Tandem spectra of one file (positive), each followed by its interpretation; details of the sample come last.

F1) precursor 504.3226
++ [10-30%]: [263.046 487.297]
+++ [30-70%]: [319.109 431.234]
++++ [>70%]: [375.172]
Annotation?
[M+NH4]+ of C29H43O4P; best candidate, uncertain: CC(C)(C)c1cc2c(c(C(C)(C)C)c1)OP(=O)(O)Oc1c(cc(C(C)(C)C)cc1C(C)(C)C)C2. RT 6.7 min.
Possible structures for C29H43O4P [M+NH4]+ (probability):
- 0.63 CC(C)(C)c1cc2c(c(C(C)(C)C)c1)OP(=O)(O)Oc1c(cc(C(C)(C)C)cc1C(C)(C)C)C2
- 0.37 not listed
Annotated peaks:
- 487.297 C29H44O4P+ (loss of NH3)
- 431.234 C25H36O4P+ (loss of C4H11N)
- 375.172 C21H28O4P+
- 319.109 C17H20O4P+
- 263.046 C13H12O4P+

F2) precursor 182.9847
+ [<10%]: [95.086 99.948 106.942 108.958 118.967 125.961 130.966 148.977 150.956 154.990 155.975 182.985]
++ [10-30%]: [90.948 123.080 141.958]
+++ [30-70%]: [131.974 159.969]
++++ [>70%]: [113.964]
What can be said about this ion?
Likely inorganic or metal-containing ion. RT 6.9 min.

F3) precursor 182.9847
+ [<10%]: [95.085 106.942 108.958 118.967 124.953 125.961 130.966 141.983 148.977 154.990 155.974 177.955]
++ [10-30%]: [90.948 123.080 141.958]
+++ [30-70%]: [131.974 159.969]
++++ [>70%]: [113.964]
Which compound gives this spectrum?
Likely inorganic or metal-containing ion. RT 7.0 min.

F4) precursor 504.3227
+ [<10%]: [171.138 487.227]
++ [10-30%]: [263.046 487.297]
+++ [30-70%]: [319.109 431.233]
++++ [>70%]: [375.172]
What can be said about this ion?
[M+NH4]+ of C29H43O4P; best candidate, uncertain: CC(C)(C)c1cc2c(c(C(C)(C)C)c1)OP(=O)(O)Oc1c(cc(C(C)(C)C)cc1C(C)(C)C)C2. RT 6.6 min.
Possible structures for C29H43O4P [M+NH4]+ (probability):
- 0.63 CC(C)(C)c1cc2c(c(C(C)(C)C)c1)OP(=O)(O)Oc1c(cc(C(C)(C)C)cc1C(C)(C)C)C2
- 0.37 not listed
Annotated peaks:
- 487.297 C29H44O4P+ (loss of NH3)
- 431.233 C25H36O4P+ (loss of C4H11N)
- 375.172 C21H28O4P+
- 319.109 C17H20O4P+
- 263.046 C13H12O4P+

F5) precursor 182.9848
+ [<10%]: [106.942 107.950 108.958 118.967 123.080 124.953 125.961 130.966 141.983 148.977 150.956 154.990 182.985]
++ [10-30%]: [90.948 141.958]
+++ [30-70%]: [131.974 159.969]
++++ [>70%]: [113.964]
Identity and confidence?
Likely inorganic or metal-containing ion. RT 6.7 min.

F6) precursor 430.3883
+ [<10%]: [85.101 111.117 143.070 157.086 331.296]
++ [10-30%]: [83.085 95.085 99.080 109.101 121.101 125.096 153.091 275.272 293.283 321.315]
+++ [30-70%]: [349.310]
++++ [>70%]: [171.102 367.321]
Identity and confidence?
C25H52NO4+; most likely C25H48O4 as [M+NH4]+. No structure assigned. RT 6.9 min.
Annotated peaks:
- 367.321 C23H43O3+ (loss of C2H9NO)
- 349.310 C23H41O2+ (loss of C2H11NO2)
- 321.315 C22H41O+
- 171.102 C9H15O3+
- 157.086 C8H13O3+
- 153.091 C9H13O2+
- 143.070 C7H11O3+
- 125.096 C8H13O+
- 121.101 C9H13+
- 111.117 C8H15+
- 109.101 C8H13+
- 99.080 C6H11O+
- 95.085 C7H11+
- 85.101 C6H13+
- 83.085 C6H11+

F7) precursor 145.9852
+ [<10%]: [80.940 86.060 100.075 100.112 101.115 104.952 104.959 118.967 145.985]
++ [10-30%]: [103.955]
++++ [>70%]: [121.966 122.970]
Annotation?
Likely inorganic or metal-containing ion. RT 7.1 min.

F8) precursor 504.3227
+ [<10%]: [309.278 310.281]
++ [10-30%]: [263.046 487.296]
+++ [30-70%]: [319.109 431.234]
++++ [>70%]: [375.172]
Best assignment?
[M+NH4]+ of C29H43O4P; best candidate, uncertain: CC(C)(C)c1cc2c(c(C(C)(C)C)c1)OP(=O)(O)Oc1c(cc(C(C)(C)C)cc1C(C)(C)C)C2. RT 6.8 min.
Possible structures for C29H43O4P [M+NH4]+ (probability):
- 0.63 CC(C)(C)c1cc2c(c(C(C)(C)C)c1)OP(=O)(O)Oc1c(cc(C(C)(C)C)cc1C(C)(C)C)C2
- 0.37 not listed
Annotated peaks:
- 487.296 C29H44O4P+ (loss of NH3)
- 431.234 C25H36O4P+ (loss of C4H11N)
- 375.172 C21H28O4P+
- 319.109 C17H20O4P+
- 263.046 C13H12O4P+

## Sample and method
Sample origin: Homo sapiens
Instrument: Q Exactive
Clinical group: no disease reported
Material: tooth powder
Extract: methanol-water (1:1)
Method: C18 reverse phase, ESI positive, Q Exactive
Title: phase2 1000 teeth
Repository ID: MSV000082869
